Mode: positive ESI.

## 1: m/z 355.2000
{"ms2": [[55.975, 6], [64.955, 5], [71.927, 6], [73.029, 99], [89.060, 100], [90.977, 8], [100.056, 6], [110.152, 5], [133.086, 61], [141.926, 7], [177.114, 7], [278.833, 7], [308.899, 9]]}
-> Fragments with one fitting formula: 89.060 C4H9O2+, 73.029 C3H5O2+. Eluted at 0.1 min.

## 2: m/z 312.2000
{"ms2": [[57.070, 8, "C4H9+"], [71.086, 6, "C5H11+"], [73.029, 100, "C3H5O2+"], [81.070, 8, "C6H9+"], [85.900, 5], [89.060, 97, "C4H9O2+"], [90.977, 9], [97.065, 5, "C6H9O+"], [133.086, 39, "C6H13O3+ (loss of C7H17NO4)"], [239.149, 13, "C10H23O6+ (loss of C3H7NO)"], [244.094, 19], [248.901, 38], [266.910, 23]]}
-> Likely formula C13H26O7 ([M+NH4]+, ion C13H30NO7+). This scan alone may not settle the call. Eluted at 0.1 min.
Chance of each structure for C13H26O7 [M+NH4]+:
O=CCCOCCOCCOCCOCCOCCO (in silico) (14%)
OCCOCCOCCOCCOCCOCC1CO1 (5%)
not listed (81%)

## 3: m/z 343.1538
{"ms2": [[87.044, 7, "C4H7O2+"], [89.060, 20], [105.034, 71, "C7H5O+"], [133.086, 16], [163.075, 100, "C10H11O2+ (loss of C10H12O3)"], [164.079, 12], [327.201, 7]]}
-> Tentatively Di(propylene glycol) dibenzoate, CC(COCC(C)OC(=O)c1ccccc1)OC(=O)c1ccccc1 (C20H22O5, [M+H]+). Eluted at 0.1 min.
Chance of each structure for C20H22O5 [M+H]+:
Di(propylene glycol) dibenzoate, CC(COCC(C)OC(=O)c1ccccc1)OC(=O)c1ccccc1 (59%)
2-(2-benzoyloxypropoxy)propyl benzoate, CC(COC(=O)c1ccccc1)OCC(C)OC(=O)c1ccccc1 (11%)
3-(3-benzoyloxypropoxy)propyl benzoate, O=C(OCCCOCCCOC(=O)c1ccccc1)c1ccccc1 (10%)
2-(1-benzoyloxypropan-2-yloxy)propyl benzoate, CC(COC(=O)c1ccccc1)OC(C)COC(=O)c1ccccc1 (9%)
not listed (11%)

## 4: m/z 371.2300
{"ms2": [[73.029, 31, "C3H5O2+"], [73.047, 32], [87.044, 8, "C4H7O2+"], [89.060, 100, "C4H9O2+"], [91.057, 92], [133.086, 74, "C6H13O3+"], [145.117, 4], [177.112, 19, "C8H17O4+ (loss of C8H18O5)"], [266.145, 5], [268.979, 6], [275.144, 5], [285.008, 45], [286.008, 7], [303.019, 5], [327.201, 18, "C14H31O8+ (loss of C2H4O)"], [355.070, 29], [356.069, 7]]}
-> Tentatively Octaethylene glycol, OCCOCCOCCOCCOCCOCCOCCOCCO (C16H34O9, [M+H]+). Eluted at 0.2 min.
Chance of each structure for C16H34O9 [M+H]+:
Octaethylene glycol, OCCOCCOCCOCCOCCOCCOCCOCCO (50%)
not listed (50%)

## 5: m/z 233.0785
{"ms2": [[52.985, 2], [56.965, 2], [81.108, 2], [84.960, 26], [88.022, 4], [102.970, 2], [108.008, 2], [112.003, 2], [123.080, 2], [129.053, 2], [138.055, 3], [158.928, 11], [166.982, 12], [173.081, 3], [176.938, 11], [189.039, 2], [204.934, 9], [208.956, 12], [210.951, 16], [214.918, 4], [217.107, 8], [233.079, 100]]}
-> Reads as inorganic or metal-containing ion. Eluted at 0.2 min.

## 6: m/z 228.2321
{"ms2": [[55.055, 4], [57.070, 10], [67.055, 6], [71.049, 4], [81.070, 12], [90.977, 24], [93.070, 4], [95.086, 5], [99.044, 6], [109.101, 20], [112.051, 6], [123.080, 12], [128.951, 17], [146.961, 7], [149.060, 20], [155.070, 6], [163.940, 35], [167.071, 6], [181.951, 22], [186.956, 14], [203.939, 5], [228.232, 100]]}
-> Ion formula probably C14H30NO+. This scan alone may not settle the call. Eluted at 0.2 min.

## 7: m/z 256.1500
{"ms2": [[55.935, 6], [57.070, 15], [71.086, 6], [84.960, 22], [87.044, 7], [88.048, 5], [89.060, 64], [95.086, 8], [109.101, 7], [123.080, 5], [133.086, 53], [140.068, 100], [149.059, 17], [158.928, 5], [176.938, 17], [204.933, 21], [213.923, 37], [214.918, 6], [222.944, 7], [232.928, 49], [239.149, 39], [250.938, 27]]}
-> Fragments with one fitting formula: 109.101 C8H13+, 89.060 C4H9O2+, 87.044 C4H7O2+, 71.086 C5H11+, 57.070 C4H9+. Eluted at 0.2 min.

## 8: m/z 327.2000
{"ms2": [[73.029, 23, "C3H5O2+"], [87.044, 13, "C4H7O2+"], [89.060, 100, "C4H9O2+"], [98.984, 7], [133.086, 50, "C6H13O3+ (loss of C8H18O5)"], [177.112, 11, "C8H17O4+ (loss of C6H14O4)"], [258.964, 12], [283.174, 22, "C12H27O7+ (loss of C2H4O)"]]}
-> Tentatively heptaethylene glycol, OCCOCCOCCOCCOCCOCCOCCO (C14H30O8, [M+H]+). Eluted at 0.2 min.
Chance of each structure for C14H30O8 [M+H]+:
heptaethylene glycol, OCCOCCOCCOCCOCCOCCOCCO (58%)
not listed (42%)

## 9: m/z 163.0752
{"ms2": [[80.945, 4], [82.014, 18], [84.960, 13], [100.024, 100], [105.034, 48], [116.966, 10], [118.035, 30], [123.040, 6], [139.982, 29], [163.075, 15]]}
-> Ion formula probably C10H11O2+. Possibly formed in the source. Some main peaks are unassigned, so the spectrum may be mixed. Eluted at 0.2 min.

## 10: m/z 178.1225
{"ms2": [[55.935, 2], [58.066, 17, "C3H8N+ (loss of C8H8O)"], [64.016, 3], [73.029, 10], [88.969, 2], [91.054, 10, "C7H7+ (loss of C4H9NO)"], [105.034, 9, "C7H5O+ (loss of C4H11N)"], [118.086, 2], [119.049, 42, "C8H7O+ (loss of C3H9N)"], [120.052, 4], [128.951, 8], [131.019, 4], [135.945, 4], [146.961, 6], [149.012, 3], [153.956, 2], [161.029, 2], [172.952, 3], [178.123, 100, "C11H16NO+ precursor"]]}
-> Likely formula C11H16NO ([M]+, ion C11H16NO+). Eluted at 0.2 min.
Chance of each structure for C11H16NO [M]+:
trimethyl(phenacyl)azanium, C[N+](C)(C)CC(=O)c1ccccc1 (52%)
not listed (48%)

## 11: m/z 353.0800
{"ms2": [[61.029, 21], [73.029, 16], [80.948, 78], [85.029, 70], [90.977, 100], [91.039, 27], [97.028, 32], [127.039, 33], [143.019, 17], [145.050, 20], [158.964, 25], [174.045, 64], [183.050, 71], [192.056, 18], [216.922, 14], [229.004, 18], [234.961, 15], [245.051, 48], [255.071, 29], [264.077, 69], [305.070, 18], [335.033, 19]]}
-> Fragments with one fitting formula: 91.039 C3H7O3+, 85.029 C4H5O2+, 73.029 C3H5O2+, 61.029 C2H5O2+. Eluted at 0.2 min.

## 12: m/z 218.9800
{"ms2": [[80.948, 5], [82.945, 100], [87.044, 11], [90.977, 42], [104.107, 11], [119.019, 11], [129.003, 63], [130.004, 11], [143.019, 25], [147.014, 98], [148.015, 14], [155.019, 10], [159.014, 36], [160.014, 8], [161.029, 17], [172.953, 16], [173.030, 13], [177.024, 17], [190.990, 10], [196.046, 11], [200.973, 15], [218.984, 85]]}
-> Unknown. Eluted at 0.3 min.

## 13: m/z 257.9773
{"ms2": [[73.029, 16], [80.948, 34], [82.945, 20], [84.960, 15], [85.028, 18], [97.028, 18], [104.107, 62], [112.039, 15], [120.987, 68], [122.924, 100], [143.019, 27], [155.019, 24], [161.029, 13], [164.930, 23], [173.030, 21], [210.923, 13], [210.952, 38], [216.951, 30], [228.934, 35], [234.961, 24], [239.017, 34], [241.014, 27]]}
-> Reads as inorganic or metal-containing ion. This scan alone may not settle the call. Eluted at 0.3 min.

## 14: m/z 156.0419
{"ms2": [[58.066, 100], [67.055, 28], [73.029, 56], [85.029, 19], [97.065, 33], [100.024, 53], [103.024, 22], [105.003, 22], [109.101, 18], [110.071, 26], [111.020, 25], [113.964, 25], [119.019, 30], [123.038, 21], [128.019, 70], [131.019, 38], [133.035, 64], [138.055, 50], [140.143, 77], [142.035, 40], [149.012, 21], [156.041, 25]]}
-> Losses from the precursor: CH3NO to 111.020, H3PO4 to 58.066. Fragments with one fitting formula: 85.029 C4H5O2+, 73.029 C3H5O2+, 58.066 C3H8N+. Eluted at 0.3 min.

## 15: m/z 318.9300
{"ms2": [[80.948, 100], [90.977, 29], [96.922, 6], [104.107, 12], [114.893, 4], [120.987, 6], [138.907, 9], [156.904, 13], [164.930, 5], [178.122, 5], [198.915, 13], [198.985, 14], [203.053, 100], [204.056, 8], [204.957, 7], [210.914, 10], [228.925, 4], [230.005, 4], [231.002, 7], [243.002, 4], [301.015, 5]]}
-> Reads as inorganic or metal-containing ion. Eluted at 0.3 min.

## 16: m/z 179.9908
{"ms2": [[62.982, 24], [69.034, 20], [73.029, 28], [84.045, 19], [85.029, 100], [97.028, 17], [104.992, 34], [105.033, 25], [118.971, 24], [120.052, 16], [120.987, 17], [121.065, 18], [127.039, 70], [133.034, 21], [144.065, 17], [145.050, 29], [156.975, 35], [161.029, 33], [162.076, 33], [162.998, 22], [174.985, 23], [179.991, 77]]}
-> No annotation. Eluted at 0.3 min.

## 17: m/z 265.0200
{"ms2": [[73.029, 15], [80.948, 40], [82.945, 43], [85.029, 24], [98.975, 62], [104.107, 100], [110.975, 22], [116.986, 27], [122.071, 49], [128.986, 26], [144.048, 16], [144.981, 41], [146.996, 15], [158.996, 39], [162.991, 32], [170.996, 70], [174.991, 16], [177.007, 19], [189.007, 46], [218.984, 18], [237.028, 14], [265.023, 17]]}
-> Probably not a sample metabolite as such: calcium adduct ion, CaC11H13O3S+. Eluted at 0.3 min.

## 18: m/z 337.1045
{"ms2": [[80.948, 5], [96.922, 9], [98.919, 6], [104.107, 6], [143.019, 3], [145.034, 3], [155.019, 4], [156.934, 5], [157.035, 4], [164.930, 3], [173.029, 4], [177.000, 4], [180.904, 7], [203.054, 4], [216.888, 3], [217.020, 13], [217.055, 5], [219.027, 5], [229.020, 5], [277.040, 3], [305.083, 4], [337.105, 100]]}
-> Ion formula probably C18H18NaO5+. This scan alone may not settle the call. Eluted at 0.3 min.

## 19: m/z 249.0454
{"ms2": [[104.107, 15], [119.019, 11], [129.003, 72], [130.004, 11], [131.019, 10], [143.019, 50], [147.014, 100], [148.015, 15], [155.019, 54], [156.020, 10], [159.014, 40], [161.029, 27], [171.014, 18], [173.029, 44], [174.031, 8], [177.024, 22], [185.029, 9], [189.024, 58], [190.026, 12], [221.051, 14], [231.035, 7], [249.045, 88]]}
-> Losses from the precursor: CO to 221.051, C2H4O2 to 189.024. Eluted at 0.3 min.

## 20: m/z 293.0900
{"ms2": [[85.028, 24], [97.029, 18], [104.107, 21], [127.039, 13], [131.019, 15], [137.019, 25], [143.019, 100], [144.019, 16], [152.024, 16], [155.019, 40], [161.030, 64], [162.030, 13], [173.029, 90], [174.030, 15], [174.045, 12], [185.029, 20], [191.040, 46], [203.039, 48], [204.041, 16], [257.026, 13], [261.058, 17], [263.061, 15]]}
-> Fragments with one fitting formula: 104.107 C5H14NO+, 85.028 C4H5O2+. Eluted at 0.3 min.

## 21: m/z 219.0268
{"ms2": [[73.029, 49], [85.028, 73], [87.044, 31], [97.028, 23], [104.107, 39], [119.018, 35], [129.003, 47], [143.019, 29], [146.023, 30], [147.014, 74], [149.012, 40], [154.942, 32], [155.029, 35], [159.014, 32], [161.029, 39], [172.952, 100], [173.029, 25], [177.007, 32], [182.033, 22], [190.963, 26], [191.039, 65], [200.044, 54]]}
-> Ion formula probably C6H12KO6+. This scan alone may not settle the call. Some main peaks are unassigned, so the spectrum may be mixed. Eluted at 0.3 min.

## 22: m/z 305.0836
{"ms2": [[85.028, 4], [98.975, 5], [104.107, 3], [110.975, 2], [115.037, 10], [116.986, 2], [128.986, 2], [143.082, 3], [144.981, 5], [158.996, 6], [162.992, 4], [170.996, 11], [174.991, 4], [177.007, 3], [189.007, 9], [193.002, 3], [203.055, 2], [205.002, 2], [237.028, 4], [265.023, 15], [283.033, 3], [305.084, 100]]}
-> Reads as metal adduct ion. Eluted at 0.3 min.

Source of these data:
Source: Homo sapiens
Instrument: Q Exactive
Material: oral cavity swab
Time: day 0
Extract: ethanol-water (9:1)
Method: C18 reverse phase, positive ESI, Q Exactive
